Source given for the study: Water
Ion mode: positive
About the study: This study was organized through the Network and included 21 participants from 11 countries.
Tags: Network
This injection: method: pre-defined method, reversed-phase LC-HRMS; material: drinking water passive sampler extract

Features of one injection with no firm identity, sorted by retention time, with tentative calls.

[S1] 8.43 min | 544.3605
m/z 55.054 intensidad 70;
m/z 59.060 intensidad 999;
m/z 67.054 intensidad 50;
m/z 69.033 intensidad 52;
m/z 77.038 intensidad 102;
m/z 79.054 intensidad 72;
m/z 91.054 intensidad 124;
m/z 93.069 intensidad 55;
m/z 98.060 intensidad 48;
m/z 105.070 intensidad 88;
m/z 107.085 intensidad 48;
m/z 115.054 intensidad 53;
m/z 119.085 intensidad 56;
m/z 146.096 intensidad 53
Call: Low-mass fragments fit 119.085 C9H11+, 105.070 C8H9+, 91.054 C7H7+, 69.033 C4H5O+.

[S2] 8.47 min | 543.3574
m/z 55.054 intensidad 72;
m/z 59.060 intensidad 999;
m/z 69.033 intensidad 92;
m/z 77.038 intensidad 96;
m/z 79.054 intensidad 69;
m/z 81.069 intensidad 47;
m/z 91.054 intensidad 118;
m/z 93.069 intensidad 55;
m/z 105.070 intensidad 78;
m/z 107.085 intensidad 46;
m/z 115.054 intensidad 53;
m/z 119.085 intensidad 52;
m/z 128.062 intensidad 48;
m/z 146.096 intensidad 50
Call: Low-mass fragments fit 119.085 C9H11+, 105.070 C8H9+, 91.054 C7H7+, 69.033 C4H5O+.

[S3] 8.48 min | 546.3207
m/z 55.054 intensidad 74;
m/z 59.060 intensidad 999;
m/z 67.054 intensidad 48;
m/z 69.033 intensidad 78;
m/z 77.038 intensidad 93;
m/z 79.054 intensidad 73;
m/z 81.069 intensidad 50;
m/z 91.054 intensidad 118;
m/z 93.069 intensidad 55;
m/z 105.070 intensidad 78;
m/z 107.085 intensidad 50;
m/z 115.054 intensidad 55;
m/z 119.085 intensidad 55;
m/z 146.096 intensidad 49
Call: Low-mass fragments fit 119.085 C9H11+, 105.070 C8H9+, 91.054 C7H7+, 69.033 C4H5O+.

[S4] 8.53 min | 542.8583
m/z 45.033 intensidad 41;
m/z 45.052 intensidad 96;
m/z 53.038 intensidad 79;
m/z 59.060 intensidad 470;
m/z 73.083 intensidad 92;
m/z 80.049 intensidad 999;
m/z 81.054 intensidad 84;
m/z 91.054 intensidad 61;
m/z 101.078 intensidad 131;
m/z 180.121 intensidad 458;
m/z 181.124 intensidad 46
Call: Low-mass fragments fit 91.054 C7H7+, 80.049 C5H6N+.

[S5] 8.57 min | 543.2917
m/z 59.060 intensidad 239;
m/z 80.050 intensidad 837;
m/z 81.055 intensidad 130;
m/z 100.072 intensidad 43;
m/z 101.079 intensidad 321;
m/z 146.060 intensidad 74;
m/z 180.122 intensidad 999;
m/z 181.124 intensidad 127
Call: Low-mass fragments fit 80.050 C5H6N+, 59.060 C2H7N2+.

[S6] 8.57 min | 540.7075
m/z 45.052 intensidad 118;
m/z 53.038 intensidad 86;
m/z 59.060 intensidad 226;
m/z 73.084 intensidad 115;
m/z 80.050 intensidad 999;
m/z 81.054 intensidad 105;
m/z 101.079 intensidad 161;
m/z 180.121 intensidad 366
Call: Low-mass fragments fit 80.050 C5H6N+, 59.060 C2H7N2+.

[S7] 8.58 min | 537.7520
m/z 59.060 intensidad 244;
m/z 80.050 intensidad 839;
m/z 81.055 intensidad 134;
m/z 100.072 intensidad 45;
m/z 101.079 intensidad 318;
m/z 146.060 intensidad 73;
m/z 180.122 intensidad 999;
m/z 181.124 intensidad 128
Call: Low-mass fragments fit 80.050 C5H6N+, 59.060 C2H7N2+.

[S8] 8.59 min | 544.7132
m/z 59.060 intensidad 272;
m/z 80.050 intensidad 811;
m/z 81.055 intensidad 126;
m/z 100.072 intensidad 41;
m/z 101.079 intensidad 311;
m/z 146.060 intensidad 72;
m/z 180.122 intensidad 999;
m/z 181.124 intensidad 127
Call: Low-mass fragments fit 80.050 C5H6N+, 59.060 C2H7N2+.
